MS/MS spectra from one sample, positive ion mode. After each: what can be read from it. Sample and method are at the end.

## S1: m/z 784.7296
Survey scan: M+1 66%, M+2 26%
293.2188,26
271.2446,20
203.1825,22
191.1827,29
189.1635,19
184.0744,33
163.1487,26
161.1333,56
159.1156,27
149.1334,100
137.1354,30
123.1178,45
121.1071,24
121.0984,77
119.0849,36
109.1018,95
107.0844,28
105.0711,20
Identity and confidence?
Small ions: 163.1487 C12H19+, 161.1333 C12H17+, 119.0849 C9H11+, 109.1018 C8H13+. tR 7.4 min. CE 20.

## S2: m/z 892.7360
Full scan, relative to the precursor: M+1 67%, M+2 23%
892.7376,32 [C57H98NO6+ (precursor)]
876.7271,8
876.6920,5
875.7017,14
599.5002,12
598.4902,43
597.4870,100 [C39H65O4+]
596.4804,15 [C39H64O4+•]
596.4579,9
595.4919,13 [C36H67O6+]
595.4651,31
261.2221,19 [C18H29O+]
161.1324,4 [C12H17+]
149.1295,7
135.1171,7 [C10H15+]
121.1017,11
119.0859,7 [C9H11+]
109.1019,7 [C8H13+]
What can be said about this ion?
Tentative composition C57H98NO6+. tR 7.4 min. CE 20.

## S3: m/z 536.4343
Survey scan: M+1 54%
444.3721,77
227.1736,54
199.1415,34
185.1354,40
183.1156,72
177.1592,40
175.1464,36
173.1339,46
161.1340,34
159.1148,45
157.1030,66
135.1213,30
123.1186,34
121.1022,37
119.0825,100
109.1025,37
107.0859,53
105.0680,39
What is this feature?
Small ions: 107.0859 C8H11+. tR 7.4 min. CE 20.

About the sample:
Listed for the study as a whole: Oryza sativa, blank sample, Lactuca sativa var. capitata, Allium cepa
Mass spectrometer: Waters Xevo G2 Q-Tof
Sample: growth med: soil (promix and vermiculite); tissue: leaf, stem; organism: Cucumis melo; cultivar: Katsura ooshirouri
Data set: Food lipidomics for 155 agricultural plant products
